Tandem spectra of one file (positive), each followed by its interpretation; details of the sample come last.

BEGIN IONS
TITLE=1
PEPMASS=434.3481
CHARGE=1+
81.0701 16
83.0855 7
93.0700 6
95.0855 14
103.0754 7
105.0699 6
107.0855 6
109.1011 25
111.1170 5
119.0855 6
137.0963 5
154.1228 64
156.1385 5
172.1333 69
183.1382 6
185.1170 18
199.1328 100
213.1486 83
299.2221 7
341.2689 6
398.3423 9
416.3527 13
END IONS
Ion formula probably C23H48NO6+. A better scan would help confirm this. It comes off at 672 s.
Fragment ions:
- 81.0701 = C6H9+
- 83.0855 = C6H11+
- 93.0700 = C7H9+
- 95.0855 = C7H11+
- 103.0754 = C5H11O2+
- 105.0699 = C8H9+
- 107.0855 = C8H11+
- 109.1011 = C8H13+
- 111.1170 = C8H15+
- 119.0855 = C9H11+
- 137.0963 = C9H13O+
- 154.1228 = C9H16NO+
- 156.1385 = C9H18NO+
- 172.1333 = C9H18NO2+
- 183.1382 = C11H19O2+
- 185.1170 = C10H17O3+
- 199.1328 = C11H19O3+
- 213.1486 = C12H21O3+
- 341.2689 = C20H37O4+ (C3H11NO2 lost)

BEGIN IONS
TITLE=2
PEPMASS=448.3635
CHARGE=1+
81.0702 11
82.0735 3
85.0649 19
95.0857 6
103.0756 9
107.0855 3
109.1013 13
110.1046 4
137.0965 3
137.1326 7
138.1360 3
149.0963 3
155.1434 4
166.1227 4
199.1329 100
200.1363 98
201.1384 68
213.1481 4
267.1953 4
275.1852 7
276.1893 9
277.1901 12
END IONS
Ion formula probably C24H50NO6+. A better scan would help confirm this. Much of the strong signal is not assigned to this ion. It comes off at 675 s.

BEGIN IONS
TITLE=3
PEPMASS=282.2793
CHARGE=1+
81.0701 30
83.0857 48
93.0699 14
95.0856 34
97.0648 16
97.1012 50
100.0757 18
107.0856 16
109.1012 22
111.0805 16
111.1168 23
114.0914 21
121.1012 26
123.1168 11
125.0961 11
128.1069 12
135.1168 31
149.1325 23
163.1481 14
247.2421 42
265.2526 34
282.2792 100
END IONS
A weak lead: FA 18:1 amide, C18H35NO, [M+H]+. It comes off at 677 s.
Fragment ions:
- 81.0701 = C6H9+
- 83.0857 = C6H11+
- 93.0699 = C7H9+
- 95.0856 = C7H11+
- 97.0648 = C6H9O+
- 97.1012 = C7H13+
- 100.0757 = C5H10NO+
- 107.0856 = C8H11+
- 109.1012 = C8H13+
- 111.0805 = C7H11O+
- 111.1168 = C8H15+
- 114.0914 = C6H12NO+
- 121.1012 = C9H13+
- 123.1168 = C9H15+
- 125.0961 = C8H13O+
- 128.1069 = C7H14NO+
- 135.1168 = C10H15+
- 149.1325 = C11H17+
- 247.2421 = C18H31+ (H2O + NH3 lost)
- 265.2526 = C18H33O+ (NH3 lost)
- 282.2792 = precursor

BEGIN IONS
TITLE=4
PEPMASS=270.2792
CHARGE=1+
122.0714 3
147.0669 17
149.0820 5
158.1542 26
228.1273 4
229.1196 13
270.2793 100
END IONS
Ion formula probably C17H36NO+. A better scan would help confirm this. It comes off at 678 s.

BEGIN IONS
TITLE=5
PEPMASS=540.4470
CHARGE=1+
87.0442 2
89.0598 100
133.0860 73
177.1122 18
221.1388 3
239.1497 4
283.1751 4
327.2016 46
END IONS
Tentatively CCCCCCCCCCCCCCOCCOCCOCCOCCOCCOCCOCCO or a related isomer (C28H58O8, [M+NH4]+). Likely class: Organooxygen compounds. It comes off at 679 s.
Fragment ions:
- 283.1751 = C12H27O7+
- 327.2016 = C14H31O8+
Chance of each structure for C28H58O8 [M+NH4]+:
- CCCCCCCCCCCCCCOCCOCCOCCOCCOCCOCCOCCO 61%
- none of these 39%

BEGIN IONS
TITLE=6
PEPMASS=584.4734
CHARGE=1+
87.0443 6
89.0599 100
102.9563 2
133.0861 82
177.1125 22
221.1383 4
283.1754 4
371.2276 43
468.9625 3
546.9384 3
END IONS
Tentatively CCCCCCCCCCCCCCOCCOCCOCCOCCOCCOCCOCCOCCO or a related isomer (C30H62O9, [M+NH4]+). It comes off at 681 s.
Fragment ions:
- 87.0443 = C4H7O2+
- 89.0599 = C4H9O2+
- 133.0861 = C6H13O3+
- 177.1125 = C8H17O4+
- 283.1754 = C12H27O7+
- 371.2276 = C16H35O9+
Chance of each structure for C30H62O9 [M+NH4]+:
- CCCCCCCCCCCCCCOCCOCCOCCOCCOCCOCCOCCOCCO 60%
- none of these 40%

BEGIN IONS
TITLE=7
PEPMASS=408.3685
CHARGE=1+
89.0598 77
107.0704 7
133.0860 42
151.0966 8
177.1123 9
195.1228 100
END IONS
Tentatively 2-[2-[2-(2-tetradecoxyethoxy)ethoxy]ethoxy]ethanol, CCCCCCCCCCCCCCOCCOCCOCCOCCO or a related isomer (C22H46O5, [M+NH4]+). It comes off at 682 s.
Fragment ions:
- 107.0704 = C4H11O3+
- 151.0966 = C6H15O4+
- 195.1228 = C8H19O5+
Chance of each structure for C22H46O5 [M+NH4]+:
- 2-[2-[2-(2-tetradecoxyethoxy)ethoxy]ethoxy]ethanol, CCCCCCCCCCCCCCOCCOCCOCCOCCO 64%
- none of these 36%

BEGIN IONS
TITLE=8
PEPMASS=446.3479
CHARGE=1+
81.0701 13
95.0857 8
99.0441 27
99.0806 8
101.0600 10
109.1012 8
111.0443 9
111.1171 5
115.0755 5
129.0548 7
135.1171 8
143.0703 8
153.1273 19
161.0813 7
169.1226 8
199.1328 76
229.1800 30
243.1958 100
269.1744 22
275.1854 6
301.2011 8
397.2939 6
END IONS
Ion C24H48NO6+, likely [M+NH4]+ of C24H44O6; structure open. It comes off at 683 s.
Fragment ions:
- 81.0701 = C6H9+
- 95.0857 = C7H11+
- 99.0441 = C5H7O2+
- 99.0806 = C6H11O+
- 101.0600 = C5H9O2+
- 109.1012 = C8H13+
- 111.0443 = C6H7O2+
- 111.1171 = C8H15+
- 115.0755 = C6H11O2+
- 129.0548 = C6H9O3+
- 135.1171 = C10H15+
- 143.0703 = C7H11O3+
- 153.1273 = C10H17O+
- 161.0813 = C7H13O4+
- 169.1226 = C10H17O2+
- 199.1328 = C11H19O3+
- 229.1800 = C13H25O3+
- 243.1958 = C14H27O3+
- 275.1854 = C14H27O5+
- 301.2011 = C16H29O5+

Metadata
Source given for the study: environmental samples
Instrument: Q Exactive
Setting: coral reef
Material: reef water dissolved organic matter
Data set: Moorea2021 Diel PearlJam Recharge
Keywords: Coral reefs, DOM
